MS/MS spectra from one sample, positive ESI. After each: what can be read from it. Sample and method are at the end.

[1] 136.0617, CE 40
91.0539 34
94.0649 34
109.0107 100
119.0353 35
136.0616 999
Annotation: Best ion formula, uncertain: C5H6N5+. The spectrum may be mixed. tR 1215 s.

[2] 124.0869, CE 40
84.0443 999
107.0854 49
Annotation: Best ion formula, uncertain: C6H10N3+. Much of the strong signal is not assigned to this ion. tR 1215 s.

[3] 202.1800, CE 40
62.0602 131 C2H8NO+ (C9H16O lost)
85.0648 60 C5H9O+ (C6H15NO lost)
102.0911 457 C5H12NO+ (C6H12O lost)
121.0643 58
167.1070 62
202.1801 999 C11H24NO2+ precursor
Annotation: [M+H]+ of C11H23NO2; best candidate, uncertain: 4-Hydroxy-1-(2-hydroxyethyl)-2,2,6,6-tetramethylpiperidine, CC1(C)CC(O)CC(C)(C)N1CCO. tR 1215 s.
Possible structures for C11H23NO2 [M+H]+ (probability): 4-Hydroxy-1-(2-hydroxyethyl)-2,2,6,6-tetramethylpiperidine, CC1(C)CC(O)CC(C)(C)N1CCO 68% | not listed 32%

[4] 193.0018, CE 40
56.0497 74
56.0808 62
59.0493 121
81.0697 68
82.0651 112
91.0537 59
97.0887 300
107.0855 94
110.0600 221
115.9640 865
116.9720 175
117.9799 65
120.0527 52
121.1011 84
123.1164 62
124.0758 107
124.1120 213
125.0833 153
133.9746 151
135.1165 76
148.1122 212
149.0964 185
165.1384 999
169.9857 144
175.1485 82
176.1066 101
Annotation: Small ions: 56.0497 C3H6N+. The spectrum may be mixed. tR 1215 s.

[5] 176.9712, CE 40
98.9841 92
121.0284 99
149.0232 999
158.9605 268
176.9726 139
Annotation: Best ion formula, uncertain: CH7O6P2+. The call may need more than this one scan. Much of the strong signal is not assigned to this ion. The spectrum may be mixed. tR 1216 s.

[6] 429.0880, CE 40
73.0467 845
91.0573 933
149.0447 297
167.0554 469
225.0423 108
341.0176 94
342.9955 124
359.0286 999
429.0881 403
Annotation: Likely siloxane background ion. tR 1216 s.

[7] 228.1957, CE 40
57.0700 238 C4H9+ (C9H17NO2 lost)
60.0444 215 C2H6NO+ (C11H20O lost)
67.0542 487 C5H7+ (C8H19NO2 lost)
81.0696 473 C6H9+ (C7H17NO2 lost)
83.0854 271 C6H11+ (C7H15NO2 lost)
95.0852 999 C7H11+ (C6H15NO2 lost)
108.0423 197
109.1011 233 C8H13+ (C5H13NO2 lost)
144.1745 388 C9H22N+ (C4H4O2 lost)
159.8589 204
175.1484 276 C13H19+ (2 H2O + NH3 lost)
193.1580 270 C13H21O+ (H2O + NH3 lost)
195.0670 236
199.9240 207
210.1128 387
Annotation: Likely formula C13H25NO2 ([M+H]+, ion C13H26NO2+). tR 1216 s.

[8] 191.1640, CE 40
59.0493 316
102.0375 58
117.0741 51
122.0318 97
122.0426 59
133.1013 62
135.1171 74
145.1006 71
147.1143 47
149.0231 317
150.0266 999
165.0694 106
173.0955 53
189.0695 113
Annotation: Best ion formula, uncertain: C10H23O3+. The call may need more than this one scan. The spectrum may be mixed. tR 1217 s.

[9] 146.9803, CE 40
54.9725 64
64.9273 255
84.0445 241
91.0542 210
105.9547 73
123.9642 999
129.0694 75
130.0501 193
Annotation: No annotation. The spectrum may be mixed. tR 1217 s.

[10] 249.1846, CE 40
118.0775 254 C9H10+•
124.0865 119
133.0648 172 C9H9O+ (C7H16O lost)
145.0993 72
150.0678 117 C9H10O2+•
160.1248 80
161.0961 999 C11H13O+ (C5H12O lost)
176.1206 129
207.1238 92
249.1857 194 C16H25O2+ precursor
Annotation: Likely formula C16H24O2 ([M+H]+, ion C16H25O2+). Likely class: Organooxygen compounds. tR 1217 s.

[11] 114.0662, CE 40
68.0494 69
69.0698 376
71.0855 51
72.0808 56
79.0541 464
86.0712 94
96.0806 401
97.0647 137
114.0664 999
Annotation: Best ion formula, uncertain: C4H8N3O+. The call may need more than this one scan. The spectrum may be mixed. tR 1217 s.

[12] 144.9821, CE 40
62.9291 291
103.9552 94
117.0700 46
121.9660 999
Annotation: Likely inorganic or metal-containing ion. tR 1217 s.

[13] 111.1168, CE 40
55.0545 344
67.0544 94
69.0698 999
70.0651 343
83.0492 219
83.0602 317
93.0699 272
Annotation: Mass differences fit C3H6 to 69.0698, C4H8 to 55.0545. Small ions: 69.0698 C5H9+, 67.0544 C5H7+, 55.0545 C4H7+. The spectrum may be mixed. tR 1218 s.

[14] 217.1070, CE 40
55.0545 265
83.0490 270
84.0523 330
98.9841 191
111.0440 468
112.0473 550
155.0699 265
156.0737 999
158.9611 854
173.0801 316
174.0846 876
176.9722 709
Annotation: Composition C10H17O5+; not identified further. Another ion of the same compound would help confirm this. Much of the strong signal is not assigned to this ion. tR 1218 s.

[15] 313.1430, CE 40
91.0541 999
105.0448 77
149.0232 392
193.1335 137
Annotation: Small ions: 105.0448 C6H5N2+, 91.0541 C7H7+. Commonly read as 91.0541 (benzyl or tropylium), though other structures fit. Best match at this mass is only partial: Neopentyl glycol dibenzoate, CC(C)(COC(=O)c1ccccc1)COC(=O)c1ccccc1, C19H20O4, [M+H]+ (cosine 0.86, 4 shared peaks). tR 1218 s.

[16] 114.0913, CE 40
69.0698 999 C5H9+ (CH3NO lost)
70.0652 105 C4H8N+ (C2H4O lost)
70.0731 241
73.0645 180 C4H9O+ (C2H3N lost)
75.0596 86
80.0576 307
96.1019 92
97.0647 407 C6H9O+ (NH3 lost)
97.0841 254
98.0677 114
Annotation: Likely formula C6H11NO ([M+H]+, ion C6H12NO+). tR 1218 s.

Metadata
Mass spectrometer: Thermo Q Exactive HF-X Orbitrap
This injection: method: data-dependent MS/MS, positive mode; run type: pooled QC; chromatography: HILIC; SeQuant ZIC- pHILIC (150 x 2.1mm,5um); material: Brain
Project: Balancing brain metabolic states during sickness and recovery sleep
